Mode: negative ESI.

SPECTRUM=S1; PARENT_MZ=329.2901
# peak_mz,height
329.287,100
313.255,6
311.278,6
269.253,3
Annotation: Ion formula probably C20H41OS-. This scan alone may not settle the call. RT 8.8 min.

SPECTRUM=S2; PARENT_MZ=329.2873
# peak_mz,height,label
329.290,100,C20H41OS- (precursor)
314.260,6,
313.258,9,C19H37OS-
311.278,7,C20H39S-
Annotation: Ion formula probably C20H41OS-. Estimated probability 0.61. RT 8.9 min.

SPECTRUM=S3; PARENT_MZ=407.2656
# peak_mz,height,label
407.268,33,C20H39O8- (precursor)
405.282,7,
391.256,8,
391.235,10,C19H35O8-
390.258,41,
389.256,100,C20H37O7-
Annotation: Ion formula probably C20H39O8-. This scan alone may not settle the call. Estimated probability 0.79. RT 8.9 min.

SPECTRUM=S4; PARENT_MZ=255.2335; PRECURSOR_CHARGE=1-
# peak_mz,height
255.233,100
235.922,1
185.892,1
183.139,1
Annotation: The ion is C16H31O2-. RT 8.9 min.

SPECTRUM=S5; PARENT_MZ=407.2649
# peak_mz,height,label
407.267,24,C20H39O8- (precursor)
391.240,6,
390.255,30,
389.254,100,C20H37O7-
Annotation: Ion formula probably C20H39O8-. This scan alone may not settle the call. Estimated probability 0.79. RT 8.9 min.

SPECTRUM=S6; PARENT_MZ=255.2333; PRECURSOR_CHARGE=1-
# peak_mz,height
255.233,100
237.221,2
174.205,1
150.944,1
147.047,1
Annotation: The ion is C16H31O2-. This scan alone may not settle the call. RT 8.9 min.

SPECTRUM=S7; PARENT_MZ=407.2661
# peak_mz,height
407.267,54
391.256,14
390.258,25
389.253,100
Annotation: Ion formula probably C20H39O8-. This scan alone may not settle the call. RT 8.9 min.

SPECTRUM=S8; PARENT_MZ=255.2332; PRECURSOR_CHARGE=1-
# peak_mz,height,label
255.233,100,C16H31O2- (precursor)
237.222,2,C16H29O-
237.211,1,
133.906,1,
Annotation: Likely formula C16H32O2 ([M-H]-, ion C16H31O2-). Likely class: Fatty Acyls. Estimated probability 0.74. RT 9.0 min.

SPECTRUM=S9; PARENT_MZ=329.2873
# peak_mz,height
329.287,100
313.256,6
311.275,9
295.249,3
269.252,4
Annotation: Ion formula probably C20H41OS-. This scan alone may not settle the call. RT 9.0 min.

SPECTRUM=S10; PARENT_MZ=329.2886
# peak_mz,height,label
329.289,100,C20H41OS- (precursor)
313.258,12,C19H37OS-
311.276,9,
Annotation: Ion formula probably C20H41OS-. This scan alone may not settle the call. Estimated probability 0.79. RT 9.0 min.

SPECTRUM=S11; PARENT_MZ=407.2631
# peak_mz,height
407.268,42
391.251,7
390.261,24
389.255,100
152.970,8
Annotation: Ion formula probably C24H39O3S-. This scan alone may not settle the call. RT 9.0 min.

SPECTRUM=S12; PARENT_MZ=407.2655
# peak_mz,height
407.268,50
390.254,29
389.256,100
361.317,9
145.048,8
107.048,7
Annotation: Tentative formulas, best first: C21H35N4O4-, score 0.11. RT 9.1 min.

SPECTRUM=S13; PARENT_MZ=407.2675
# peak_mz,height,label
407.264,47,C20H39O8- (precursor)
391.263,7,
390.259,34,
389.256,100,C20H37O7-
288.143,6,
Annotation: Ion formula probably C20H39O8-. This scan alone may not settle the call. Estimated probability 0.89. RT 9.1 min.

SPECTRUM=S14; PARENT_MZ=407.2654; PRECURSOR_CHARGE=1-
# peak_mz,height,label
407.269,33,C20H39O8- (precursor)
391.249,8,
390.252,9,
389.256,100,C20H37O7-
323.221,8,
152.967,16,C2HO8-
Annotation: The ion is C20H39O8-. This scan alone may not settle the call. Estimated probability 0.91. RT 9.1 min.

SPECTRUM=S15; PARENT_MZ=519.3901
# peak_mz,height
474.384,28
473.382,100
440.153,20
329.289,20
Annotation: The ion is C28H55O8-. This scan alone may not settle the call. RT 9.1 min.

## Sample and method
Organism: Asparagopsis taxiformis
MS platform: Bruker timsTOF
Preparation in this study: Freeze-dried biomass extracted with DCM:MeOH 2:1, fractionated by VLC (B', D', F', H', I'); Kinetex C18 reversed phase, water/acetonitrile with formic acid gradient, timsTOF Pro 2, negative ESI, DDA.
Run details: time: Winter; sampling year: 2022; material: gametophyte thalli; site: Shikmona; chromatography: Reversed phase; Phenomenex Kinetex C18 (50 x 2.1mm,1.7um)
Project: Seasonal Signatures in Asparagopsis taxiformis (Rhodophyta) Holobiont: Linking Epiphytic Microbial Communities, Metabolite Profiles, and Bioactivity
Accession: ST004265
